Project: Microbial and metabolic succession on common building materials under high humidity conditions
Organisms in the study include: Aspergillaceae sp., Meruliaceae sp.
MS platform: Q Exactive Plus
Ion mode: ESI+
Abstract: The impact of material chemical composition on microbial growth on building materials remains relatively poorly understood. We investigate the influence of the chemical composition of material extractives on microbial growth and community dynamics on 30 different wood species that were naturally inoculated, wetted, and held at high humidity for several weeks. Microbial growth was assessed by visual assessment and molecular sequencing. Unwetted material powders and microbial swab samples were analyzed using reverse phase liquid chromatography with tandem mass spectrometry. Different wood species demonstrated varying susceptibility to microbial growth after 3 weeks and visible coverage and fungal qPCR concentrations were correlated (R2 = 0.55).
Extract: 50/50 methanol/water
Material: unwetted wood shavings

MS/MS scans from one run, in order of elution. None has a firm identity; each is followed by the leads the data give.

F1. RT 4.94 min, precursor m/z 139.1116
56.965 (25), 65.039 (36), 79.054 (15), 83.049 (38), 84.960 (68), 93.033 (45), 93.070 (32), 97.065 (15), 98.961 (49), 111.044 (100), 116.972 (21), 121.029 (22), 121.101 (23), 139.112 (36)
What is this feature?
Composition C9H15O+; not identified further. Much of the strong signal is not assigned to this ion.

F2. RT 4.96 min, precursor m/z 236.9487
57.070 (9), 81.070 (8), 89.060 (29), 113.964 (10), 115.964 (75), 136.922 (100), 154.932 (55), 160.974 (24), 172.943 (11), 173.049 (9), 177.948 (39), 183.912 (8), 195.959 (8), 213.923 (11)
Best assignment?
Reads as inorganic or metal-containing ion. (p = 0.80)

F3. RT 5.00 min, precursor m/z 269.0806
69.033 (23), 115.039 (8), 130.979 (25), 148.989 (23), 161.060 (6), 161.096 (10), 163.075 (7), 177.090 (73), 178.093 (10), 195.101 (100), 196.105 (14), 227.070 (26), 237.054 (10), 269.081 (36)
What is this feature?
Losses from the precursor: C2H2O to 227.070. Low-mass fragments fit 115.039 C5H7O3+.

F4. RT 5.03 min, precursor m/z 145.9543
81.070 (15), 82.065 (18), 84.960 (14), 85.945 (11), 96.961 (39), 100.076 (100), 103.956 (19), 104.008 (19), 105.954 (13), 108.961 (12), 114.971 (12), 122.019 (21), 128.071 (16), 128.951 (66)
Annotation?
Reads as inorganic or metal-containing ion. (p = 0.80)

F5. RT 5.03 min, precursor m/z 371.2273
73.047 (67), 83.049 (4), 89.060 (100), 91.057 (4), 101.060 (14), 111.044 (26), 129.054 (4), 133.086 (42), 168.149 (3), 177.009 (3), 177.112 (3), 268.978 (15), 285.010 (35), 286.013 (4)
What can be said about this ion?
Likely Octaethylene glycol, OCCOCCOCCOCCOCCOCCOCCOCCO (C16H34O9, [M+H]+). (p = 0.85).
Candidates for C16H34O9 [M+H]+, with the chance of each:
0.85 Octaethylene glycol, OCCOCCOCCOCCOCCOCCOCCOCCO
0.15 other
Annotated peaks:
m/z 133.086 C6H13O3+ from *CCOCCOCCO
m/z 129.054 C6H9O3+
m/z 111.044 C6H7O2+
m/z 101.060 C5H9O2+
m/z 89.060 C4H9O2+ from *CCOCCO
m/z 83.049 C5H7O+

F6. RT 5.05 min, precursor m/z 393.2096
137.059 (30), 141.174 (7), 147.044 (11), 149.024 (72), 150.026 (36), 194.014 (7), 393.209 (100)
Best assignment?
[M+Na]+ of C16H34O9; probably Octaethylene glycol, OCCOCCOCCOCCOCCOCCOCCOCCO or a near isomer. Another ion of the same compound would help confirm this. (p = 0.74).
Annotated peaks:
m/z 393.209 C16H34NaO9+ (precursor)
m/z 149.024 C8H5O3+
m/z 147.044 C9H7O2+
m/z 137.059 C8H9O2+

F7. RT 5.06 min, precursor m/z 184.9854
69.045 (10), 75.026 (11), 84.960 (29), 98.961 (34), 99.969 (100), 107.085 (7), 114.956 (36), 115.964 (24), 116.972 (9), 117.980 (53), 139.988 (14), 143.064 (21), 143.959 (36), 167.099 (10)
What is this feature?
Reads as inorganic or metal-containing ion. (p = 0.80)

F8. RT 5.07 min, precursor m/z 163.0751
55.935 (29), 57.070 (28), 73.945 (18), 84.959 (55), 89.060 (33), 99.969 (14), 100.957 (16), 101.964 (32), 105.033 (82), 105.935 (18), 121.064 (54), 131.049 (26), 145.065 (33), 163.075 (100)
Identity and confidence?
C10H11O2+; most likely C10H10O2 as [M+H]+. No structure assigned.

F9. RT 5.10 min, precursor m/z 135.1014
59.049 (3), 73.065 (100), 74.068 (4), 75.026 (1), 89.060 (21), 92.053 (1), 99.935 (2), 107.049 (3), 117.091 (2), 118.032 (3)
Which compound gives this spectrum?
Likely 2-(2-Ethoxyethoxy)ethanol, CCOCCOCCO (C6H14O3, [M+H]+). Class: Organooxygen compounds. (p = 0.80).
Candidates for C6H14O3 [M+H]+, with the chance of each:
0.80 2-(2-Ethoxyethoxy)ethanol, CCOCCOCCO
0.20 other
Annotated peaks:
m/z 89.060 C4H9O2+ (loss of C2H6O)
m/z 73.065 C4H9O+ from *CCOCC

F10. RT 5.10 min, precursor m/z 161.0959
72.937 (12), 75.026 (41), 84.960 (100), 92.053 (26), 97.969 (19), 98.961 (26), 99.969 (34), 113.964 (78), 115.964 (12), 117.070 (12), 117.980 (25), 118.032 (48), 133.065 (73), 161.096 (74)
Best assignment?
Best ion formula, uncertain: C11H13O+. Possibly formed in the source. Much of the strong signal is not assigned to this ion.

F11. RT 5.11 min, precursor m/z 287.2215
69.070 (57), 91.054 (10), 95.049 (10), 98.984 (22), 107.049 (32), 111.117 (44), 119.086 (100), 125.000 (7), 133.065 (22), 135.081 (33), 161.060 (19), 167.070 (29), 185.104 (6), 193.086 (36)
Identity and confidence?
Tentatively 2,2,4-Trimethyl-1,3-pentadienol diisobutyrate, CC(C)C(=O)OCC(C)(C)C(OC(=O)C(C)C)C(C)C or a related isomer (C16H30O4, [M+H]+). (p = 0.59).
Candidates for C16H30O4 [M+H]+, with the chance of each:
0.39 2,2,4-Trimethyl-1,3-pentadienol diisobutyrate, CC(C)C(=O)OCC(C)(C)C(OC(=O)C(C)C)C(C)C
0.61 other
Annotated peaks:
m/z 135.081 C9H11O+ (loss of C7H20O3)
m/z 133.065 C9H9O+ (loss of C7H22O3)
m/z 119.086 C9H11+ (loss of C7H20O4)
m/z 111.117 C8H15+ (loss of C8H16O4)
m/z 107.049 C7H7O+ (loss of C9H24O3)
m/z 95.049 C6H7O+ (loss of C10H24O3)
m/z 91.054 C7H7+ (loss of C9H24O4)
m/z 69.070 C5H9+

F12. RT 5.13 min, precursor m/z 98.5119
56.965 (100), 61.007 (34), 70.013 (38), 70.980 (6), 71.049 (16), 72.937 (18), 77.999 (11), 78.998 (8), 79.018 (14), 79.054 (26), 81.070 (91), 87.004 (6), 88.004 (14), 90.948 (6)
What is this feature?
Not annotated.

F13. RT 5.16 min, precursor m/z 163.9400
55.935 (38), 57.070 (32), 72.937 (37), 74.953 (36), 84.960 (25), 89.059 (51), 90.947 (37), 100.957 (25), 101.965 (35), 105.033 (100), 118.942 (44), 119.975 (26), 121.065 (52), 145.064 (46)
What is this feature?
Reads as inorganic or metal-containing ion. (p = 0.80)

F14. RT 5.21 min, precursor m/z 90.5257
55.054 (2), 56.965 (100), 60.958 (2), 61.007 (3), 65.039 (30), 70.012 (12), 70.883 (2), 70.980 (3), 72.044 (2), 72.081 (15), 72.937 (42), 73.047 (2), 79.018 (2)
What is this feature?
Unassigned.

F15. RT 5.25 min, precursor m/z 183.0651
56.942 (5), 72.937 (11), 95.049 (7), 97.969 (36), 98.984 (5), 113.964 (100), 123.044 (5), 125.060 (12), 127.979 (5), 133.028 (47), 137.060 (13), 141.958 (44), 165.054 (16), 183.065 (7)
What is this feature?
C9H11O4+; most likely C9H10O4 as [M+H]+. No structure assigned. Much of the strong signal is not assigned to this ion.

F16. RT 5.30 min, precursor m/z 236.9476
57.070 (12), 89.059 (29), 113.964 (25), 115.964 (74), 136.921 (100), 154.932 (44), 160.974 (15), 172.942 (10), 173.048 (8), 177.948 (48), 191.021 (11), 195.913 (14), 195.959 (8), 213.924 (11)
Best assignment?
Reads as inorganic or metal-containing ion. (p = 0.80)

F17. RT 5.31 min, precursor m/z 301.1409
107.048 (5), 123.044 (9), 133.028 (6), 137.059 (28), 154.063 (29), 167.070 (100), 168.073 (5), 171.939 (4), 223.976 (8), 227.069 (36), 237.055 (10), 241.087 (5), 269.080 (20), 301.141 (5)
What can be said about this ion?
Best ion formula, uncertain: C16H22NaO4+. (p = 0.68).
Annotated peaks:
m/z 301.141 C16H22NaO4+ (precursor)
m/z 227.069 C12H12NaO3+ (loss of C4H10O)
m/z 167.070 C9H11O3+ (loss of C7H11NaO)
m/z 154.063 C8H10O3+•
m/z 137.059 C8H9O2+ (loss of C8H13NaO2)
m/z 133.028 C8H5O2+ (loss of C8H17NaO2)
m/z 123.044 C7H7O2+ (loss of C9H15NaO2)
m/z 107.048 C7H7O+ (loss of C9H15NaO3)

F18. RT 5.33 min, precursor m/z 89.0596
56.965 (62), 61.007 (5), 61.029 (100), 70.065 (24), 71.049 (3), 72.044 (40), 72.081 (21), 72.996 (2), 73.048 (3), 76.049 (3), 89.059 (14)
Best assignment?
Losses from the precursor: C2H4 to 61.029. Low-mass fragments fit 61.029 C2H5O2+.

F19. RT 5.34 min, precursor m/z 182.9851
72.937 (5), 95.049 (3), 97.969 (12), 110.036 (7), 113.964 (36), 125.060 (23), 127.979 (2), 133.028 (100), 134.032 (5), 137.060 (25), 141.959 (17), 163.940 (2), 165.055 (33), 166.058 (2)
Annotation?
Reads as inorganic or metal-containing ion. This scan alone may not settle the call. (p = 0.78)

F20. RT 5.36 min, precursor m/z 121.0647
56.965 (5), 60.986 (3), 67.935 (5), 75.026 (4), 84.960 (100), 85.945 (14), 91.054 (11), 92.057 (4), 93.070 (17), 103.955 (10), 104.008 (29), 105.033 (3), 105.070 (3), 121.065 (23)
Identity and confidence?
Best ion formula, uncertain: C8H9O+. Possibly formed in the source. Much of the strong signal is not assigned to this ion.

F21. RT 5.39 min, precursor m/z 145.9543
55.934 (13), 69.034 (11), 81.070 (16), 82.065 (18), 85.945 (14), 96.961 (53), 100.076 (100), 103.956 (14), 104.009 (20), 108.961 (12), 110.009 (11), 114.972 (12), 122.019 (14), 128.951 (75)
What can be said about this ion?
Reads as inorganic or metal-containing ion. (p = 0.80)

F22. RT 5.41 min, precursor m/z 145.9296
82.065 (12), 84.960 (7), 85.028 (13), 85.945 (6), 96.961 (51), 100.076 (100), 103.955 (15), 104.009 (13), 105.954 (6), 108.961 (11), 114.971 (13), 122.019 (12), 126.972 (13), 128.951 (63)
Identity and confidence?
Reads as iron adduct ion (FeC2H2O4+). (p = 0.97)

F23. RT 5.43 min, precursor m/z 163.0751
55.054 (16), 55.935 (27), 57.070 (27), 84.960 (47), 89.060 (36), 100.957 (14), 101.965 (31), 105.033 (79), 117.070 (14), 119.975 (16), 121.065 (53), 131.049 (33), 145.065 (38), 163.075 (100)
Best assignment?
C10H11O2+; most likely C10H10O2 as [M+H]+. No structure assigned.

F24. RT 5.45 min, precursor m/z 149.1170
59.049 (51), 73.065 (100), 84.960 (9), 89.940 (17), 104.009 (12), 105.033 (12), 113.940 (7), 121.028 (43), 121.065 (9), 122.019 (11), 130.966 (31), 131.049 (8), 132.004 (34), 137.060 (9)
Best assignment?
C7H17O3+; most likely C7H16O3 as [M+H]+. No structure assigned.

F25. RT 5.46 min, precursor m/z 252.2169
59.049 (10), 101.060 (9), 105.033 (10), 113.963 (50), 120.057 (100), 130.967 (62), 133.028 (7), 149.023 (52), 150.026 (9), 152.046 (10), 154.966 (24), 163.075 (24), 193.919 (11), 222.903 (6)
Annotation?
No confident match or formula.

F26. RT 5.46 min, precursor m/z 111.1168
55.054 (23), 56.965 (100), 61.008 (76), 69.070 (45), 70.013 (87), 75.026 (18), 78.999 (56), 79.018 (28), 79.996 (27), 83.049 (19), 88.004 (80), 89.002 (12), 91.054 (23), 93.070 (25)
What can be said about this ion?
Best ion formula, uncertain: C8H15+. Possibly formed in the source. Much of the strong signal is not assigned to this ion.

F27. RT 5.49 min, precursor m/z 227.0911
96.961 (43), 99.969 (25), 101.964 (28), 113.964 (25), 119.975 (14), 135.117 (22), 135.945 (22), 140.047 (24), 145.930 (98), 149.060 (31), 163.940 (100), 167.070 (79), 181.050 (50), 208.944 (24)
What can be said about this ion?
C11H15O5+; most likely C11H14O5 as [M+H]+. No structure assigned. Much of the strong signal is not assigned to this ion.

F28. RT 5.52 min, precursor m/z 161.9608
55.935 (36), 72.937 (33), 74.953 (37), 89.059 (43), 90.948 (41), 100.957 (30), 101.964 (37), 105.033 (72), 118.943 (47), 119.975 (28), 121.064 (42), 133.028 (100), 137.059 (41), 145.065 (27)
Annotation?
No confident match or formula.

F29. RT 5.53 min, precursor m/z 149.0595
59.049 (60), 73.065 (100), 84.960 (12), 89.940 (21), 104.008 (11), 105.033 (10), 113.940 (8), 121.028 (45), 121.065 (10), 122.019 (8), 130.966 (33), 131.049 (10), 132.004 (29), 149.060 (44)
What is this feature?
Composition C9H9O2+; not identified further.
